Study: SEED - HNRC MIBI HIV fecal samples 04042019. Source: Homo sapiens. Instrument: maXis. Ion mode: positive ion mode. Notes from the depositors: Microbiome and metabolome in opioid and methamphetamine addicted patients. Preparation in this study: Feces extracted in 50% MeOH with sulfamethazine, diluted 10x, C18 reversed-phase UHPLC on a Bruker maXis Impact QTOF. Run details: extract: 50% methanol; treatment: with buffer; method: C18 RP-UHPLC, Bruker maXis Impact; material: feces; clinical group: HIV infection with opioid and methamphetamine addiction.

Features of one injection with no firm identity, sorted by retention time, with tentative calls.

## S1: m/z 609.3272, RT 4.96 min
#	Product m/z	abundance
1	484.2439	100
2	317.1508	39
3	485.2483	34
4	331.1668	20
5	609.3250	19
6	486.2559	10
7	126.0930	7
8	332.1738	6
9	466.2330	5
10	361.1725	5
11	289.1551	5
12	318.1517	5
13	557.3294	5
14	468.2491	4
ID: C33H45N4O7+; most likely C33H44N4O7 as [M+H]+. No structure assigned. A better scan would help confirm this. Confidence 0.70.
Peak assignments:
- 609.3250 = C33H45N4O7+ (precursor)
- 486.2559 = C26H36N3O6+
- 332.1738 = C21H22N3O+
- 289.1551 = C16H21N2O3+

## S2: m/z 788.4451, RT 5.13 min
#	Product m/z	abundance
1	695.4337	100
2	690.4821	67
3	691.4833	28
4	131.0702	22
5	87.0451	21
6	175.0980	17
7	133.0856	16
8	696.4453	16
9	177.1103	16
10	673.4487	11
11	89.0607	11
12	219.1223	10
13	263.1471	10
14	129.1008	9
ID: Low-mass fragments fit 89.0607 C4H9O2+, 87.0451 C4H7O2+.

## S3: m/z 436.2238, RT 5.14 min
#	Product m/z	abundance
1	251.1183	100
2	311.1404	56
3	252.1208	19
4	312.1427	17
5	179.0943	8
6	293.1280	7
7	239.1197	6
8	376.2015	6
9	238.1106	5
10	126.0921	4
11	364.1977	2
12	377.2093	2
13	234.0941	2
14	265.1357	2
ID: Best ion formula, uncertain: C25H30N3O4+. Confidence 0.87.
Peak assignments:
- 376.2015 = C23H26N3O2+ (C2H4O2 lost)
- 293.1280 = C18H17N2O2+
- 251.1183 = C16H15N2O+
- 239.1197 = C15H15N2O+

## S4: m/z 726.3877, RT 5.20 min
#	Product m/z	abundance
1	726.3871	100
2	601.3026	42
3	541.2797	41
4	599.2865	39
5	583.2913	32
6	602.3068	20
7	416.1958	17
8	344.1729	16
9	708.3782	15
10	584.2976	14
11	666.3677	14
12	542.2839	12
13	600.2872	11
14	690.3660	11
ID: Mass differences fit H2O to 708.3782, 2 H2O to 690.3660, C2H4O2 to 666.3677. Ranked ion formulas (unconfirmed): C40H56NO11+ (score 0.42, explains 96%).

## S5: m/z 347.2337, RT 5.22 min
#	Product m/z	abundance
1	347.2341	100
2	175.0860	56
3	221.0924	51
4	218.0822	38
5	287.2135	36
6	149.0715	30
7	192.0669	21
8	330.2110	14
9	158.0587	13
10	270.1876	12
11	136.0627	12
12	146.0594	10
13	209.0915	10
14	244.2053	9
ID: C20H31N2O3+; most likely C20H30N2O3 as [M+H]+. No structure assigned. Confidence 0.89.
Peak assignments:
- 347.2341 = C20H31N2O3+ (precursor)
- 287.2135 = C18H27N2O+ (C2H4O2 lost)
- 244.2053 = C17H26N+
- 221.0924 = C11H13N2O3+
- 218.0822 = C12H12NO3+
- 209.0915 = C10H13N2O3+
- 192.0669 = C10H10NO3+
- 175.0860 = C10H11N2O+
- 158.0587 = C10H8NO+
- 149.0715 = C8H9N2O+
- 146.0594 = C9H8NO+

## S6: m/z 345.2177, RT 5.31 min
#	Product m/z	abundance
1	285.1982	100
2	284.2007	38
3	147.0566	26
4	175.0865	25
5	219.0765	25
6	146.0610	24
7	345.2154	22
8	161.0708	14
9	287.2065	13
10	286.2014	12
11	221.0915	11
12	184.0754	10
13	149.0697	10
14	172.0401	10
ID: C20H29N2O3+; most likely C20H28N2O3 as [M+H]+. No structure assigned. Confidence 0.83.
Peak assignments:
- 345.2154 = C20H29N2O3+ (precursor)
- 285.1982 = C18H25N2O+ (C2H4O2 lost)
- 284.2007 = C19H26NO+ (CH3NO2 lost)
- 221.0915 = C11H13N2O3+
- 219.0765 = C11H11N2O3+
- 184.0754 = C12H10NO+
- 175.0865 = C10H11N2O+
- 172.0401 = C10H6NO2+
- 161.0708 = C9H9N2O+
- 149.0697 = C8H9N2O+
- 146.0610 = C9H8NO+

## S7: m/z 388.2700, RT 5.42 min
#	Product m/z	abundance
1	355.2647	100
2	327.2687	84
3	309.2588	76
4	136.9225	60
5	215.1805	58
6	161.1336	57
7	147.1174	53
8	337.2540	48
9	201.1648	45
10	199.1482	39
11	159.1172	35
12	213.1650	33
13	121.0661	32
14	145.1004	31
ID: Low-mass fragments fit 159.1172 C12H15+, 147.1174 C11H15+.

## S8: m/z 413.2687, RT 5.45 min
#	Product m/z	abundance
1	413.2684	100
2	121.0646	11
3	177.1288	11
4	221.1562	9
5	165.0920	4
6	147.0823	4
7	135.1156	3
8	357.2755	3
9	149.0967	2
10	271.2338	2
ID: Ion formula C24H38NaO4+; adduct and structure open. Another ion of the same compound would help confirm this.

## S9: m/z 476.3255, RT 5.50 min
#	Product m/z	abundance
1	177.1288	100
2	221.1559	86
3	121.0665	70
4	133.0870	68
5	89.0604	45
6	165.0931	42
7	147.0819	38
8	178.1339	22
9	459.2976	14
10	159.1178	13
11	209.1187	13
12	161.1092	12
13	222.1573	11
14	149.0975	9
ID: Ion formula C24H46NO8+; adduct and structure open. A better scan would help confirm this.

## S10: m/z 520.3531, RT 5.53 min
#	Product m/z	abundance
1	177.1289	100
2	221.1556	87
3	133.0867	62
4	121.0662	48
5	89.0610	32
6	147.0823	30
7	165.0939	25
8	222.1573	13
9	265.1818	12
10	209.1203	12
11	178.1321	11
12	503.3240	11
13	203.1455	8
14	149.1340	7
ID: Best ion formula, uncertain: C26H50NO9+. A better scan would help confirm this.

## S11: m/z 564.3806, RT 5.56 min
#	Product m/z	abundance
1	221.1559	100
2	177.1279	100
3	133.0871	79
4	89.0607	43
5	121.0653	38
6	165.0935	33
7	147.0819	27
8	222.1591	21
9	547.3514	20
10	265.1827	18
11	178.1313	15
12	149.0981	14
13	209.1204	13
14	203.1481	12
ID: C28H54NO10+; most likely C28H50O10 as [M+NH4]+. No structure assigned. Likely class: Benzene and substituted derivatives. Confidence 0.96.
Possible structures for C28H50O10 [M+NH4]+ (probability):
- CC(C)(C)c1ccc(OCCOCCOCCOCCOCCOCCOCCOCCOCCO)cc1 (in silico): 0.19
- something else: 0.81
Peak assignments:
- 547.3514 = C28H51O10+ (NH3 lost)
- 177.1279 = C12H17O+
- 121.0653 = C8H9O+
- 89.0607 = C4H9O2+

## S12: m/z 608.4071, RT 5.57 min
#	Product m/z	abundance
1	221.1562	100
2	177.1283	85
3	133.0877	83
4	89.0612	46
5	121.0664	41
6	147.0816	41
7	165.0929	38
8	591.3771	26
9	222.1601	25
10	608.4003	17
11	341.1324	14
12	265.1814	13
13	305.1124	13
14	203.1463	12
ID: Mass differences fit NH3 to 591.3771.

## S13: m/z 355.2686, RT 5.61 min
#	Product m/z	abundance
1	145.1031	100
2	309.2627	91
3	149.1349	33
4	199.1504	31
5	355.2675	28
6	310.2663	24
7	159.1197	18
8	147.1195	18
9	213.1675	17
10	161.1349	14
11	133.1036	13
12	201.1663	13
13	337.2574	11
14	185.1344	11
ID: Mass differences fit H2O to 337.2574, CH2O2 to 309.2627.

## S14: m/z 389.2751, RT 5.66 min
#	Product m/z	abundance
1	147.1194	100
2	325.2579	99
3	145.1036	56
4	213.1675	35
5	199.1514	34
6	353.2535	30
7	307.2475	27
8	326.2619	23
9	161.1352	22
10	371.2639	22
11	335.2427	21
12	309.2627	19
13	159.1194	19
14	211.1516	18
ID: Mass differences fit H2O to 371.2639, 2 H2O to 353.2535, 3 H2O to 335.2427, CH2O2 + H2O to 325.2579.

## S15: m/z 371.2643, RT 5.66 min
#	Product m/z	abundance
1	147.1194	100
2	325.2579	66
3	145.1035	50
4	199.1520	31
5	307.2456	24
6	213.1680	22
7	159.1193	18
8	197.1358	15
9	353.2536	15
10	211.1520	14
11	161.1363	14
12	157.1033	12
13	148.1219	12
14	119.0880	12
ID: Mass differences fit H2O to 353.2536, CH2O2 to 325.2579, CH2O2 + H2O to 307.2456. Ranked ion formulas (unconfirmed): C21H39O3S+ (score 0.10, explains 85%).

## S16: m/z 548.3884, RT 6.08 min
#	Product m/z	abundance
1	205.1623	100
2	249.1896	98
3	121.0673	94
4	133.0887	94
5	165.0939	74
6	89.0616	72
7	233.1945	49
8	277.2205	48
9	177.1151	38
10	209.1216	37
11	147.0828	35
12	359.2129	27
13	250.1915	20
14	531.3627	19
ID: Mass differences fit NH3 to 531.3627.

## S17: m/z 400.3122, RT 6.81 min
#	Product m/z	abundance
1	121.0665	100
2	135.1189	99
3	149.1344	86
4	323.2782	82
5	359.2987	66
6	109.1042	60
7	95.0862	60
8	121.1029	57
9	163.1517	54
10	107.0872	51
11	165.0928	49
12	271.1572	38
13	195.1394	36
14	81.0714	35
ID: Low-mass fragments fit 95.0862 C7H11+.

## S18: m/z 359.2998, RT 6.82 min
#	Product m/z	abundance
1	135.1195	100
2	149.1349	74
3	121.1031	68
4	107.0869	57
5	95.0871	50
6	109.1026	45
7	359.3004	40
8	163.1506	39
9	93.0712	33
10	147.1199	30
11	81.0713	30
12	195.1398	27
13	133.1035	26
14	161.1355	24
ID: Low-mass fragments fit 93.0712 C7H9+.

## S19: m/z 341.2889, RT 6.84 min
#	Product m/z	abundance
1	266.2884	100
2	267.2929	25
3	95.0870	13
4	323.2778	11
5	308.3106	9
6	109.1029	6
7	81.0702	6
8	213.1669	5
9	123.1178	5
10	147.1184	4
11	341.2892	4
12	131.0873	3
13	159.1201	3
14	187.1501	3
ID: Mass differences fit H2O to 323.2778. Low-mass fragments fit 81.0702 C6H9+.

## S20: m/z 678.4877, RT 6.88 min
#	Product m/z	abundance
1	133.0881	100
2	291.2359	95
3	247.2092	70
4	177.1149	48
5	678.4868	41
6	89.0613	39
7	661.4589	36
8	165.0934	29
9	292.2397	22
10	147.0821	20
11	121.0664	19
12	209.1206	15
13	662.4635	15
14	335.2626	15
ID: Mass differences fit NH3 to 661.4589.

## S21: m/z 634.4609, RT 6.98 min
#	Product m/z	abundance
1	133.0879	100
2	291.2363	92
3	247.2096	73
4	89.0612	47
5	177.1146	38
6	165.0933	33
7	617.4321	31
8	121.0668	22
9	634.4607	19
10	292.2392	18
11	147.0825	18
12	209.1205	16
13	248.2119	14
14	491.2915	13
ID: Mass differences fit NH3 to 617.4321.

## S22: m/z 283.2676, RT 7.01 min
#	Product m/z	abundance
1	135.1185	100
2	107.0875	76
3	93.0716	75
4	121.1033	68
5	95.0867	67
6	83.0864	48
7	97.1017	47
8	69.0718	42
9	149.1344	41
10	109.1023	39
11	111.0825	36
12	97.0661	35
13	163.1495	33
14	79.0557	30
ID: Low-mass fragments fit 83.0864 C6H11+.

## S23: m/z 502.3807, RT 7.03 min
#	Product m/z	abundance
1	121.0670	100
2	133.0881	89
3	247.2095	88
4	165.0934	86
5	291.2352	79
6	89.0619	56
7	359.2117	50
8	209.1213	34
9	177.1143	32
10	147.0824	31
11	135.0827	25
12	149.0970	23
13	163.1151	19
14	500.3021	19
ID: Low-mass fragments fit 149.0970 C10H13O+.

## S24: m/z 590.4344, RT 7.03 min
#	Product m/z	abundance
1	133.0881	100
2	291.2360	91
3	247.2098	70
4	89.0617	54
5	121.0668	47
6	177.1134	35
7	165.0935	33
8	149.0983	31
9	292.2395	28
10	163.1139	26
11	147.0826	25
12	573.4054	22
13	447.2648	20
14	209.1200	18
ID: Mass differences fit NH3 to 573.4054.

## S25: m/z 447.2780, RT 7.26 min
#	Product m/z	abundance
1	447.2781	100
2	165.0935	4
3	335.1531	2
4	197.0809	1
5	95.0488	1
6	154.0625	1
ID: Ranked ion formulas (unconfirmed): C23H43O6S+ (score 0.15, explains 100%).

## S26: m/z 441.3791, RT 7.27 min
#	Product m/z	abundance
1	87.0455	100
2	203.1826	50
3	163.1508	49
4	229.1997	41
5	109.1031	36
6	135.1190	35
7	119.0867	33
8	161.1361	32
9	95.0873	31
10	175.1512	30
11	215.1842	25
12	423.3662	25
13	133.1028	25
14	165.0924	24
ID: Mass differences fit H2O to 423.3662.

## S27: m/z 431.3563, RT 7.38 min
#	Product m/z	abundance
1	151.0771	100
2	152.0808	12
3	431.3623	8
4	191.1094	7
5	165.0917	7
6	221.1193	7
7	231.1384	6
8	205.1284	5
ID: Ranked ion formulas (unconfirmed): C25H51O3S+ (score 0.21, explains 78%).

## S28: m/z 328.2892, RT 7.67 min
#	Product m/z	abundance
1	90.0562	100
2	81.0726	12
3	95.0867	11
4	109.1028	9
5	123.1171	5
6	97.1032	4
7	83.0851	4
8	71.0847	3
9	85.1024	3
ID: Low-mass fragments fit 123.1171 C9H15+, 95.0867 C7H11+, 90.0562 C3H8NO2+.

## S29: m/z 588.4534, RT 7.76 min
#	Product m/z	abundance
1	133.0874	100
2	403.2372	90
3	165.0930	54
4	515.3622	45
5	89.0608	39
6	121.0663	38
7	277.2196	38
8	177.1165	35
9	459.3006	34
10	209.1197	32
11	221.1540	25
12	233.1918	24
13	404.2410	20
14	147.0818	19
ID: Ion formula C32H62NO8+; adduct and structure open.
